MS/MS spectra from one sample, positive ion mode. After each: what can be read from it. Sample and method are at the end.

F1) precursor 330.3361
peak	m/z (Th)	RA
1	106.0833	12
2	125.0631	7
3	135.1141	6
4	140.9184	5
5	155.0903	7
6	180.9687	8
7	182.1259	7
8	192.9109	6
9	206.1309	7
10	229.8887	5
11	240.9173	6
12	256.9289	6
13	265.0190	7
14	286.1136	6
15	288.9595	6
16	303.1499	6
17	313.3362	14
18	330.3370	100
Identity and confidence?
Composition C20H44NO2+; not identified further. A better scan would help confirm this. RT 347 s.

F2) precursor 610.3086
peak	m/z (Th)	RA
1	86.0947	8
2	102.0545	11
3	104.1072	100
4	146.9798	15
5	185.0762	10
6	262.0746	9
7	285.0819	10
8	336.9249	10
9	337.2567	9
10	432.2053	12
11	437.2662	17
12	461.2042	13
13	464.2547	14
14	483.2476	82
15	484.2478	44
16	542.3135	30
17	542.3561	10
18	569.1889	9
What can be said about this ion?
Mass differences fit C6H10O4 to 464.2547. Small ions: 104.1072 C5H14NO+, 102.0545 C4H8NO2+. Often a marker: 104.1072 (choline); isomers are possible. No formula scored well. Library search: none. RT 364 s.

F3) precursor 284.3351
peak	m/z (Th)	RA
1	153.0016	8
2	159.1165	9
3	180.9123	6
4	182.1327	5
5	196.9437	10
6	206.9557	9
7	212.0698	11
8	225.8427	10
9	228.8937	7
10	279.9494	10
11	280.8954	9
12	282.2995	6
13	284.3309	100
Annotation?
Ion formula probably C19H42N+. A better scan would help confirm this. RT 372 s.

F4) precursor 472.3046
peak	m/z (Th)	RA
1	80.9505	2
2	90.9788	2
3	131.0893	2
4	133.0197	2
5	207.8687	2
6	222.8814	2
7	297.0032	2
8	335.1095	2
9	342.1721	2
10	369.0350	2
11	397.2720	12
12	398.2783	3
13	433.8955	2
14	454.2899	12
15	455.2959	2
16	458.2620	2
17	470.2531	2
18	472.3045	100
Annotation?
[M+Na]+ of C26H43NO5; a weak lead is glycodeoxycholic acid, CC(CCC(=O)NCC(=O)O)C1CCC2C3CCC4CC(O)CCC4(C)C3CC(O)C12C or something close to it. RT 307 s.

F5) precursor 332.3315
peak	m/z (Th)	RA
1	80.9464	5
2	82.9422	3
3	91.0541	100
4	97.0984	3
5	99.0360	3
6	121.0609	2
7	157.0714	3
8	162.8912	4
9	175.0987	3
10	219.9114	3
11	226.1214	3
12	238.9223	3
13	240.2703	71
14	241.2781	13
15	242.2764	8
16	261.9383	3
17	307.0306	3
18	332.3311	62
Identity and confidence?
[M]+ of C23H42N; a weak lead is Benzyl-dimethyl-tetradecylammonium, CCCCCCCCCCCCCC[N+](C)(C)Cc1ccccc1 or something close to it. A better scan would help confirm this. Confidence 0.52. RT 372 s.
Chance of each structure for C23H42N [M]+: Benzyl-dimethyl-tetradecylammonium, CCCCCCCCCCCCCC[N+](C)(C)Cc1ccccc1, p=52%; benzyl-dodecyl-methyl-propylazanium, CCCCCCCCCCCC[N+](C)(CCC)Cc1ccccc1, p=8%; something else, p=40%
Fragment ions: 332.3311 C23H42N+ precursor; 240.2703 C16H34N+; 91.0541 C7H7+

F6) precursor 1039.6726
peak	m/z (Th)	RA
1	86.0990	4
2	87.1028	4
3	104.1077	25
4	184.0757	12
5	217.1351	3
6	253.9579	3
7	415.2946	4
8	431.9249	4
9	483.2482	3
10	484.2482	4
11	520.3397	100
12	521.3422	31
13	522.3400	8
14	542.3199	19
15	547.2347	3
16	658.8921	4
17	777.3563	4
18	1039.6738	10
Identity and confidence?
Ion formula probably C52H101N2O14P2+. Some main peaks are unassigned, so the spectrum may be mixed. RT 364 s.

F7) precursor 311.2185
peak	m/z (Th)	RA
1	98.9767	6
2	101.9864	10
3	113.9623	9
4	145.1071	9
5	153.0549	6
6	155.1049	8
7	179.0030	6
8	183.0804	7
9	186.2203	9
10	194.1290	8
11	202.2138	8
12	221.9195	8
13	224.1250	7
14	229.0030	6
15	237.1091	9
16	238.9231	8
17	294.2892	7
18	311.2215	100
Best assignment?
Ion formula probably C16H32NaO4+. This ion alone may not settle the call. RT 314 s.

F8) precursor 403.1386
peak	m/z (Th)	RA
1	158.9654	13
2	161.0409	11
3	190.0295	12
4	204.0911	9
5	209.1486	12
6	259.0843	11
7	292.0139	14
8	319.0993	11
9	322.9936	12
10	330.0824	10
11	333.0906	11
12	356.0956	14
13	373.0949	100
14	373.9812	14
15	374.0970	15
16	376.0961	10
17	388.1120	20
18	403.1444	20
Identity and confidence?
Ion C21H23O8+, likely [M+H]+ of C21H22O8; structure open. Confidence 0.84. RT 298 s.
Fragment ions: 403.1444 C21H23O8+ precursor; 373.0949 C19H17O8+; 319.0993 C20H15O4+; 259.0843 C11H15O7+

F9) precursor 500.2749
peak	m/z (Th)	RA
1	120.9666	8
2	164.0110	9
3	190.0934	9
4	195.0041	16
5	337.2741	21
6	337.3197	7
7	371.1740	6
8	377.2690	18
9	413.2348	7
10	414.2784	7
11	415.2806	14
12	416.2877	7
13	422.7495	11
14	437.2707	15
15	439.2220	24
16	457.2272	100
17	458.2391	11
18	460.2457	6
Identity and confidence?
Composition C23H44NNaO7P+; not identified further. RT 360 s.

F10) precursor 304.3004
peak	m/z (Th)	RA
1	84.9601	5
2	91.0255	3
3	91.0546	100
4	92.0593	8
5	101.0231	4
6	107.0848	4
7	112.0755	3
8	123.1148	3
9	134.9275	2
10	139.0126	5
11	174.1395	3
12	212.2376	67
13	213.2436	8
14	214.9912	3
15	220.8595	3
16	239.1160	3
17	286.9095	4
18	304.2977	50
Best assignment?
Likely Benzododecinium, CCCCCCCCCCCC[N+](C)(C)Cc1ccccc1 or a close isomer (C21H38N, [M]+). A better scan would help confirm this. Confidence 0.87. RT 338 s.
Chance of each structure for C21H38N [M]+: Benzododecinium, CCCCCCCCCCCC[N+](C)(C)Cc1ccccc1, p=87%; something else, p=13%
Fragment ions: 304.2977 C21H38N+ precursor; 212.2376 C14H30N+; 91.0546 C7H7+

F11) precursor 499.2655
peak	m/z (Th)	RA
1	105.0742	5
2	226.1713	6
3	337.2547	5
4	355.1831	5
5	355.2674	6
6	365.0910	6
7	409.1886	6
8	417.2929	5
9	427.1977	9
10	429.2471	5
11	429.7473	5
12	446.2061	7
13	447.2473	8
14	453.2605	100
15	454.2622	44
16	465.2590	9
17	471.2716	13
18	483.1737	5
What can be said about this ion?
Ion formula probably C29H39O7+. A better scan would help confirm this. Confidence 0.83. RT 298 s.
Fragment ions: 471.2716 C28H39O6+; 453.2605 C28H37O5+; 355.2674 C24H35O2+; 337.2547 C24H33O+

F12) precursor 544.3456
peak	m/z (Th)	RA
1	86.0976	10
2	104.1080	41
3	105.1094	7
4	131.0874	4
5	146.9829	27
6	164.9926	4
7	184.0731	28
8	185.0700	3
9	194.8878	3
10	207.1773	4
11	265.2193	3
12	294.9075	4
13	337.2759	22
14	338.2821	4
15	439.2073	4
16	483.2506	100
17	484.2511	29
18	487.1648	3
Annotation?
Ion formula probably C28H51NO7P+. A better scan would help confirm this. Some main peaks are unassigned, so the spectrum may be mixed. RT 365 s.

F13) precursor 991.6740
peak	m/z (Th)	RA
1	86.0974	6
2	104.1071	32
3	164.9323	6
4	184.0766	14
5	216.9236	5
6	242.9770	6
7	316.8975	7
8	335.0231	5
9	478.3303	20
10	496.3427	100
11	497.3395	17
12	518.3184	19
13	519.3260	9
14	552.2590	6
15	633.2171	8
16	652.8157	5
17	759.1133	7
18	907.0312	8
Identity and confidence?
Composition C48H101N2O14P2+; not identified further. A better scan would help confirm this. Confidence 0.95. RT 374 s.
Fragment ions: 184.0766 C12H10NO+; 104.1071 C5H14NO+; 86.0974 C5H12N+

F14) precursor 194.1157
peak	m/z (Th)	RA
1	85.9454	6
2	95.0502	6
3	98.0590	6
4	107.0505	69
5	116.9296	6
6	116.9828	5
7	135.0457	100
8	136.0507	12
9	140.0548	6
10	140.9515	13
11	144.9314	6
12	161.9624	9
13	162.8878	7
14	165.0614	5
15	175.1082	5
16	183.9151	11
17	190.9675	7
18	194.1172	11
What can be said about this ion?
Composition C11H16NO2+; not identified further. A better scan would help confirm this. Confidence 0.92. RT 328 s.
Chance of each structure: (4-carboxyphenyl)methyl-trimethylazanium, C[N+](C)(C)Cc1ccc(C(=O)O)cc1 as [M]+, p=11%; 2-phenyl-2-(trimethylazaniumyl)acetate, C[N+](C)(C)C(C(=O)[O-])c1ccccc1 as [M+H]+, p=3%; C[N+](C)(C)CC(=O)c1ccc(O)cc1 as [M]+ (in silico), p=3%; something else, p=83%
Fragment ions: 194.1172 C11H16NO2+ precursor; 135.0457 C8H7O2+; 107.0505 C7H7O+; 98.0590 C5H8NO+; 95.0502 C6H7O+

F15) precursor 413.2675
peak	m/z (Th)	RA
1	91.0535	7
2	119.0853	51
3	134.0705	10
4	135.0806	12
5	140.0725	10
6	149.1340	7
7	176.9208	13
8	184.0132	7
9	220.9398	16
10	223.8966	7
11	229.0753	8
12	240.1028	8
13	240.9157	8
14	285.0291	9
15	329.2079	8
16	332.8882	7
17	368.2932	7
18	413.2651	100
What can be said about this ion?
[M+Na]+ of C24H38O4; a weak lead is 7alpha-hydroxy-3-oxo-5beta-cholan-24-oate, CC(CCC(=O)O)C1CCC2C3C(O)CC4CC(=O)CCC4(C)C3CCC12C or something close to it. A better scan would help confirm this. Confidence 0.52. RT 341 s.
Chance of each structure for C24H38O4 [M+Na]+: 7alpha-hydroxy-3-oxo-5beta-cholan-24-oate, CC(CCC(=O)O)C1CCC2C3C(O)CC4CC(=O)CCC4(C)C3CCC12C, p=19%; CC(CCC(=O)O)C1CCC2C3CC(=O)C4CC(O)CCC4(C)C3CCC12C, p=12%; Apocholic acid, CC(CCC(=O)O)C1CCC2=C3CCC4CC(O)CCC4(C)C3CC(O)C21C, p=10%; 3beta-Hydroxy-11-oxo-5beta-cholan-24-oic Acid, CC(CCC(=O)O)C1CCC2C3CCC4CC(O)CCC4(C)C3C(=O)CC12C, p=5%; something else, p=54%
Fragment ions: 413.2651 C24H38NaO4+ precursor; 329.2079 C19H30NaO3+; 149.1340 C11H17+; 135.0806 C9H11O+

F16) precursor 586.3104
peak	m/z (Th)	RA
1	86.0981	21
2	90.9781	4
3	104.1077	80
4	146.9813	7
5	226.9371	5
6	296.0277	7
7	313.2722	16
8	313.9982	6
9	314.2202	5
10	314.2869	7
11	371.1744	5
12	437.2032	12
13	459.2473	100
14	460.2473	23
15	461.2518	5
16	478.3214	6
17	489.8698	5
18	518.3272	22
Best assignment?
Small ions: 104.1077 C5H14NO+, 86.0981 C5H12N+. Often a marker: 104.1077 (choline), 86.0981 (leucine or isoleucine immonium); isomers are possible. No formula scored well. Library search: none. RT 373 s.

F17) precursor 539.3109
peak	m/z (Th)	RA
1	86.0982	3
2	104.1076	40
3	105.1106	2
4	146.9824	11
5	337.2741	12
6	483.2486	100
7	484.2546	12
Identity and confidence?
Mass differences fit C4H8 to 483.2486. Small ions: 104.1076 C5H14NO+. Often a marker: 104.1076 (choline); isomers are possible. No formula scored well. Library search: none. RT 364 s.

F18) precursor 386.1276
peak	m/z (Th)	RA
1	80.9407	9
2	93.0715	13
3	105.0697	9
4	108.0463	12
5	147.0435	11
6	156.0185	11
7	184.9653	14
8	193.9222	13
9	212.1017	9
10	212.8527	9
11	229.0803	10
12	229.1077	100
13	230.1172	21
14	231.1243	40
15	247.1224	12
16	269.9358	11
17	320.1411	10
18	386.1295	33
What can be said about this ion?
Ion formula probably C18H20N5O3S+. Confidence 0.55. RT 303 s.
Fragment ions: 386.1295 C18H20N5O3S+ precursor; 231.1243 C12H15N4O+; 230.1172 C14H16NO2+; 229.0803 C13H13N2S+; 212.1017 C9H14N3O3+; 147.0435 C9H7O2+; 105.0697 C8H9+; 93.0715 C7H9+

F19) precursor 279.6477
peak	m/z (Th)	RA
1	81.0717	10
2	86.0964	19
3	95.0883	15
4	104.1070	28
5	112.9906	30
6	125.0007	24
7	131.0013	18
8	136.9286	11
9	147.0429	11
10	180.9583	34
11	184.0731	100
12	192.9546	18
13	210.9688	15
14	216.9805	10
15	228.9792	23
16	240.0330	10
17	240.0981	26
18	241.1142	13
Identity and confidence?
No formula scored well. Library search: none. RT 363 s.

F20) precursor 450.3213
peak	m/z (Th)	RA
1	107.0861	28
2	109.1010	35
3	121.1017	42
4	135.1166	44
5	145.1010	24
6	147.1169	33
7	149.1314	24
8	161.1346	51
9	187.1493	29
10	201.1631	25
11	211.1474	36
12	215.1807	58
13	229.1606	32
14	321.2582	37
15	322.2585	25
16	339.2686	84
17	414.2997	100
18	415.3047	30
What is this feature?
Likely Glycoursodeoxycholic acid, CC(CCC(=O)NCC(=O)O)C1CCC2C3C(O)CC4CC(O)CCC4(C)C3CCC12C (C26H43NO5, [M+H]+). Confidence 0.81. RT 307 s.
Chance of each structure for C26H43NO5 [M+H]+: Glycoursodeoxycholic acid, CC(CCC(=O)NCC(=O)O)C1CCC2C3C(O)CC4CC(O)CCC4(C)C3CCC12C, p=81%; glycodeoxycholic acid, CC(CCC(=O)NCC(=O)O)C1CCC2C3CCC4CC(O)CCC4(C)C3CC(O)C12C, p=3%; something else, p=16%
Fragment ions: 414.2997 C26H40NO3+; 339.2686 C24H35O+; 322.2585 C16H36NO5+; 321.2582 C24H33+; 229.1606 C16H21O+; 215.1807 C16H23+; 211.1474 C16H19+; 201.1631 C15H21+; 187.1493 C14H19+; 161.1346 C12H17+; 149.1314 C11H17+; 147.1169 C11H15+; 145.1010 C11H13+; 135.1166 C10H15+; 121.1017 C9H13+; 109.1010 C8H13+; 107.0861 C8H11+

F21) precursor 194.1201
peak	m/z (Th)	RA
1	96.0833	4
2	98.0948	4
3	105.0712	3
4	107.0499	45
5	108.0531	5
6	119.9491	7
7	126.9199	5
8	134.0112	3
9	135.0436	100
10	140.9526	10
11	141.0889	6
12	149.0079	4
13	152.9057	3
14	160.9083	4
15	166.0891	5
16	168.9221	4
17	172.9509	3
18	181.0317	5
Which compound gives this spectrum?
Composition C11H16NO2+; not identified further. A better scan would help confirm this. Confidence 0.96. RT 348 s.
Chance of each structure: (4-carboxyphenyl)methyl-trimethylazanium, C[N+](C)(C)Cc1ccc(C(=O)O)cc1 as [M]+, p=13%; 2-phenyl-2-(trimethylazaniumyl)acetate, C[N+](C)(C)C(C(=O)[O-])c1ccccc1 as [M+H]+, p=3%; C[N+](C)(C)CC(=O)c1ccc(O)cc1 as [M]+ (in silico), p=3%; something else, p=81%
Fragment ions: 135.0436 C8H7O2+; 107.0499 C7H7O+

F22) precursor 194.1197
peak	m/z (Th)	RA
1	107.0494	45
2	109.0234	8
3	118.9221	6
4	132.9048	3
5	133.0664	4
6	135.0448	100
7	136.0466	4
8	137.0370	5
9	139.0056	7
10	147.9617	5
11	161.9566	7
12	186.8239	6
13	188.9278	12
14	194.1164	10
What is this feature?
Composition C11H16NO2+; not identified further. A better scan would help confirm this. Confidence 0.96. RT 317 s.
Chance of each structure: (4-carboxyphenyl)methyl-trimethylazanium, C[N+](C)(C)Cc1ccc(C(=O)O)cc1 as [M]+, p=13%; 2-phenyl-2-(trimethylazaniumyl)acetate, C[N+](C)(C)C(C(=O)[O-])c1ccccc1 as [M+H]+, p=3%; C[N+](C)(C)CC(=O)c1ccc(O)cc1 as [M]+ (in silico), p=3%; something else, p=81%
Fragment ions: 194.1164 C11H16NO2+ precursor; 135.0448 C8H7O2+; 133.0664 C9H9O+; 107.0494 C7H7O+

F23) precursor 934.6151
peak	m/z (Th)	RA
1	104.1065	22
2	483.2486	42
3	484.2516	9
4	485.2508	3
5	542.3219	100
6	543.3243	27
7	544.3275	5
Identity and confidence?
Ion formula probably C50H90NNaO11P+. This ion alone may not settle the call. Confidence 0.68. RT 363 s.
Fragment ions: 104.1065 C5H14NO+

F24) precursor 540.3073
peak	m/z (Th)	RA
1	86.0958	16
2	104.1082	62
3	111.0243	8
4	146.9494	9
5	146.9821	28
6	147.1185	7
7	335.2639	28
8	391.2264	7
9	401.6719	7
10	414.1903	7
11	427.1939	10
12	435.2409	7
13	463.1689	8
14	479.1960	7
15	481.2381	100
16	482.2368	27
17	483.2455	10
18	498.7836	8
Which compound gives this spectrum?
Ion formula probably C26H48NNaO7P+. Confidence 0.56. RT 341 s.
Fragment ions: 481.2381 C23H39NaO7P+; 147.1185 C11H15+; 146.9821 C2H5NaO4P+; 146.9494 C3O5P+; 104.1082 C5H14NO+; 86.0958 C5H12N+

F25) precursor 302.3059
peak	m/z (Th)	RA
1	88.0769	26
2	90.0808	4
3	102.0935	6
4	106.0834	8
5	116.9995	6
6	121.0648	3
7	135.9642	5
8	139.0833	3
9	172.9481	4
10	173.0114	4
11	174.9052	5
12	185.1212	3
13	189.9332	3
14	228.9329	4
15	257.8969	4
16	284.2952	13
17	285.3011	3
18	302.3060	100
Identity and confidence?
Composition C18H40NO2+; not identified further. RT 307 s.

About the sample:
MS platform: maXis
Sample metadata: method: polar C18 reverse phase, positive ESI, maXis Q-ToF; time: 72 h anaerobic incubation; run type: medium control; extract: methanol
Data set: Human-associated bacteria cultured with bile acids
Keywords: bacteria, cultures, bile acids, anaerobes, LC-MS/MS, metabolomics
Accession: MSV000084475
